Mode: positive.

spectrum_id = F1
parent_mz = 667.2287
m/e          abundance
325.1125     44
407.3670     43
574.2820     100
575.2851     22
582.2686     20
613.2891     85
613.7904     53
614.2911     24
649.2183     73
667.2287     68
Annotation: Best ion formula, uncertain: C24H43O21+. Much of the strong signal is not assigned to this ion.

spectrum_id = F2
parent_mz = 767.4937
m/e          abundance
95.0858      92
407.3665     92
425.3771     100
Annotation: Composition C42H71O12+; not identified further. Likely class: Prenol lipids. (p = 0.98).
Fragment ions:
- 95.0858 = C7H11+
- 407.3665 = C30H47+
- 425.3771 = C30H49O+

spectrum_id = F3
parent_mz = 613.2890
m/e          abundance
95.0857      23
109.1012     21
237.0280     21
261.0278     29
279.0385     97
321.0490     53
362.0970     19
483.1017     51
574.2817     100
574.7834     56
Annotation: Small ions: 109.1012 C8H13+, 95.0857 C7H11+. Formula: undetermined. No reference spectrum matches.

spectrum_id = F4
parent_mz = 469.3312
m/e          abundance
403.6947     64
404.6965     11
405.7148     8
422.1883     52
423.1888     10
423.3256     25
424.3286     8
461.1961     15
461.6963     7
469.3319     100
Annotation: Best ion formula, uncertain: C30H45O4+. May be an in-source fragment. Much of the strong signal is not assigned to this ion.

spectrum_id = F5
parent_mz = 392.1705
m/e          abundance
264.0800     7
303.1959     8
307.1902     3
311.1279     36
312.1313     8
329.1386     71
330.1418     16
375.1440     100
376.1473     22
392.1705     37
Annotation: Best ion formula, uncertain: C20H26NO7+. (p = 0.87).
Fragment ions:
- 311.1279 = C19H19O4+ loss of CH7NO3
- 329.1386 = C19H21O5+ loss of CH5NO2
- 375.1440 = C20H23O7+ loss of NH3
- 392.1705 = precursor

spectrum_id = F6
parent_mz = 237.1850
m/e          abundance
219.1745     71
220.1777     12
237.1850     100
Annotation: Ion C15H25O2+, likely [M+H]+ of C15H24O2; structure open. A better scan would help confirm this. (p = 0.74).
Fragment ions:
- 219.1745 = C15H23O+ loss of H2O
- 237.1850 = precursor

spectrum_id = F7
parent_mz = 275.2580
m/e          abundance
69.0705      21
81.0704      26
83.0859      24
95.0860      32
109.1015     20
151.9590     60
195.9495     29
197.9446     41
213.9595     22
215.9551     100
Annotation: Best ion formula, uncertain: C16H35O3+. A better scan would help confirm this. Much of the strong signal is not assigned to this ion.

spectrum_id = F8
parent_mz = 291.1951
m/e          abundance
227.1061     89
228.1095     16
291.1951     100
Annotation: Composition C18H27O3+; not identified further. A better scan would help confirm this. Much of the strong signal is not assigned to this ion.

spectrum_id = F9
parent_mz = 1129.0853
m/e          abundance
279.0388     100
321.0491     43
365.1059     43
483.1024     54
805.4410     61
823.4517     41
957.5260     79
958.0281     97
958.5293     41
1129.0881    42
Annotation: Formula: undetermined. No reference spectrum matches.

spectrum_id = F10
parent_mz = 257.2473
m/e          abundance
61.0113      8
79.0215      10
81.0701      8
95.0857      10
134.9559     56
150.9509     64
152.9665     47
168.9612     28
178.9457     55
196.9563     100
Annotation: Best ion formula, uncertain: C16H33O2+. This ion alone may not settle the call. Much of the strong signal is not assigned to this ion.

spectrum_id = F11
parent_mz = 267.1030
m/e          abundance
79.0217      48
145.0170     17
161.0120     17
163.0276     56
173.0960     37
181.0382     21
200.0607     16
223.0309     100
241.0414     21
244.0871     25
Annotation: Probably not a sample metabolite as such: calcium adduct ion, CaC14H20ONa+. (p = 0.56).

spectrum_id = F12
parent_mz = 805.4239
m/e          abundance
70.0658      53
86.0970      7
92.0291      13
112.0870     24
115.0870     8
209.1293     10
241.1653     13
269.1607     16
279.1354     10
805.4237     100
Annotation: Small ions: 115.0870 C5H11N2O+, 112.0870 C5H10N3+. Formula: undetermined. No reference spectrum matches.

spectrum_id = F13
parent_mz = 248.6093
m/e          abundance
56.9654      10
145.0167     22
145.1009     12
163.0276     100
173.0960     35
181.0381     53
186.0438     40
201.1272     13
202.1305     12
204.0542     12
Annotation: Formula: undetermined. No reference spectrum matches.

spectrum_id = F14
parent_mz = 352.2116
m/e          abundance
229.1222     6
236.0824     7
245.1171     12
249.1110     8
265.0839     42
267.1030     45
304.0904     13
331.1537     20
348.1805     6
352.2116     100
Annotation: Composition C19H30NO5+; not identified further. A better scan would help confirm this. Much of the strong signal is not assigned to this ion.

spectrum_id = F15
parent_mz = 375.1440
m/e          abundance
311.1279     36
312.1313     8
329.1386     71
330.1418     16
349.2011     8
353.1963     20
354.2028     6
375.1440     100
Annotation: Best ion formula, uncertain: C20H23O7+. (p = 0.89).
Fragment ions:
- 311.1279 = C19H19O4+ loss of CH2O2 + H2O
- 329.1386 = C19H21O5+ loss of CH2O2
- 375.1440 = precursor

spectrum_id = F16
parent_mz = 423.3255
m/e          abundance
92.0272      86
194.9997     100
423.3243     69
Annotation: Best ion formula, uncertain: C29H43O2+. May be an in-source fragment. Much of the strong signal is not assigned to this ion.

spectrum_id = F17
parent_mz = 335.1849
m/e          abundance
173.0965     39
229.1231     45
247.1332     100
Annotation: Ion C19H27O5+, likely [M+H]+ of C19H26O5; structure open. Likely class: Prenol lipids. (p = 0.74).
Possible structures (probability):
- Cc1coc2c1C(OC(=O)C(C)C)C1(C)C(C)CCC(O)C1C2=O as [M+H]+ (14%)
- Tirotundin, C=C1C(=O)OC2CC(C)C3(O)CCC(C)(CC(OC(=O)C(C)C)C12)O3 as [M+H-H2O]+ (10%)
- Arnicolide C, CC(C)C(=O)OC1C2C(CC(C)C3C=CC(=O)C31C)OC(=O)C2C as [M+H]+ (6%)
- other (70%)
Fragment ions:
- 173.0965 = C12H13O+ loss of C7H14O4
- 229.1231 = C15H17O2+ loss of C4H10O3
- 247.1332 = C15H19O3+ loss of C4H8O2

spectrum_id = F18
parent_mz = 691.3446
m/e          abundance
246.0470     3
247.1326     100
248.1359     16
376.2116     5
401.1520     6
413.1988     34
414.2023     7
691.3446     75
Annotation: Best ion formula, uncertain: C38H52NaO10+. A better scan would help confirm this. (p = 0.84).
Fragment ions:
- 247.1326 = C15H19O3+
- 691.3446 = precursor

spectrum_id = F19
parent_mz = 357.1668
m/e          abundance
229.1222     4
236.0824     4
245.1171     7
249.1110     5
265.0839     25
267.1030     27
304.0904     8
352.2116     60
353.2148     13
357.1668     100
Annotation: Best ion formula, uncertain: C19H26NaO5+.

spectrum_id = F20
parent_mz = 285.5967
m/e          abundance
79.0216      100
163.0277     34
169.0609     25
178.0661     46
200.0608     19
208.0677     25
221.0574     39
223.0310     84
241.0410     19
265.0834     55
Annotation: Formula: undetermined. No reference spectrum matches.

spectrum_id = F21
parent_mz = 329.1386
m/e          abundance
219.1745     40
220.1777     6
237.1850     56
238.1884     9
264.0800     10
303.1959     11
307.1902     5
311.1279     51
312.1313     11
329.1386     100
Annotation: Composition C19H21O5+; not identified further. May be an in-source fragment.

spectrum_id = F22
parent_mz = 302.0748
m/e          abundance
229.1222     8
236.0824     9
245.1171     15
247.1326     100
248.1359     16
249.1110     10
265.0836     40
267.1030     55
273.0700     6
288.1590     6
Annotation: Best ion formula, uncertain: C16H13O6+. The selected precursor is its M+1 isotope peak.

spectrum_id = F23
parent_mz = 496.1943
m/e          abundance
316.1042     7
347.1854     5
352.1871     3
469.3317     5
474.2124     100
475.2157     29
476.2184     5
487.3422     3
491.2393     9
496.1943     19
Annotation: Best ion formula, uncertain: C25H31NNaO8+. A better scan would help confirm this. Much of the strong signal is not assigned to this ion.

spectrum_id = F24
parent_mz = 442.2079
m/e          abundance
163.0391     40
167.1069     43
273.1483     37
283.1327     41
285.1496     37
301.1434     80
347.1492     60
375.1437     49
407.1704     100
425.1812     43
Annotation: Ion C21H32NO9+, likely [M+NH4]+ of C21H28O9; structure open. (p = 0.85).
Fragment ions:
- 163.0391 = C9H7O3+
- 167.1069 = C10H15O2+
- 273.1483 = C17H21O3+ loss of C4H11NO6
- 283.1327 = C18H19O3+ loss of C3H13NO6
- 301.1434 = C18H21O4+ loss of C3H11NO5
- 347.1492 = C19H23O6+ loss of C2H9NO3
- 375.1437 = C20H23O7+ loss of CH9NO2
- 407.1704 = C21H27O8+ loss of H2O + NH3
- 425.1812 = C21H29O9+ loss of NH3

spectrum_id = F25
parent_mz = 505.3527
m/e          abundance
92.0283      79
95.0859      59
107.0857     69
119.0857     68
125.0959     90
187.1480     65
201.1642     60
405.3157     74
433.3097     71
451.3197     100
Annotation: Ion C30H49O6+, likely [M+H]+ of C30H48O6; structure open. (p = 0.88).
Possible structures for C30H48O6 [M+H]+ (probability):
- Myrianthic acid, CC1CCC2(C(=O)O)CCC3(C)C(=CCC4C5(C)CC(O)C(O)C(C)(CO)C5CCC43C)C2C1(C)O (6%)
- CC1(C)CCC23C(=O)OC4(CCC5C6(C)CC(O)C(O)C(C)(CO)C6CCC5(C)C4(C)CC2O)C3C1 (5%)
- other (89%)
Fragment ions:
- 95.0859 = C7H11+
- 107.0857 = C8H11+
- 119.0857 = C9H11+
- 125.0959 = C8H13O+
- 187.1480 = C14H19+
- 201.1642 = C15H21+
- 405.3157 = C29H41O+ loss of CH8O5
- 433.3097 = C30H41O2+ loss of H8O4
- 451.3197 = C30H43O3+ loss of 3 H2O

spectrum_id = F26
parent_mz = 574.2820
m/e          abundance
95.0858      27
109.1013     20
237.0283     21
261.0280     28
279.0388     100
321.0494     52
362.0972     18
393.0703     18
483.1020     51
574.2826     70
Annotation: Small ions: 109.1013 C8H13+, 95.0858 C7H11+. Formula: undetermined. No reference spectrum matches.

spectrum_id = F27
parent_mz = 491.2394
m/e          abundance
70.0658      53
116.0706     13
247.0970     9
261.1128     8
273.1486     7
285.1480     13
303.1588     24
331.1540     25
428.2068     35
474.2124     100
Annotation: Best ion formula, uncertain: C25H35N2O8+. (p = 0.54).
Fragment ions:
- 70.0658 = C4H8N+
- 116.0706 = C5H10NO2+
- 247.0970 = C14H15O4+
- 261.1128 = C15H17O4+
- 273.1486 = C17H21O3+
- 285.1480 = C18H21O3+
- 303.1588 = C18H23O4+ loss of C7H12N2O4
- 331.1540 = C19H23O5+ loss of C6H12N2O3
- 428.2068 = C24H30NO6+ loss of CH5NO2
- 474.2124 = C25H32NO8+ loss of NH3

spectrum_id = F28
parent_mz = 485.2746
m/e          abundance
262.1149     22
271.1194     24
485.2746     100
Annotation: Best ion formula, uncertain: C25H41O9+. A better scan would help confirm this.

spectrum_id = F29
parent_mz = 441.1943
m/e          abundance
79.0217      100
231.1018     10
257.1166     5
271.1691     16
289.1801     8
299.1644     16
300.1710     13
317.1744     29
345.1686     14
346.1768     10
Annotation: Ranked ion formulas (unconfirmed): C22H33O7S+ (78% of fragment height). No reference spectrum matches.

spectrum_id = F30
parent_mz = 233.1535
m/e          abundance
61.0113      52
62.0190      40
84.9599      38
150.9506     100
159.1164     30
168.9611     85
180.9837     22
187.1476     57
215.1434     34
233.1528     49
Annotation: Best ion formula, uncertain: C15H21O2+. Much of the strong signal is not assigned to this ion.
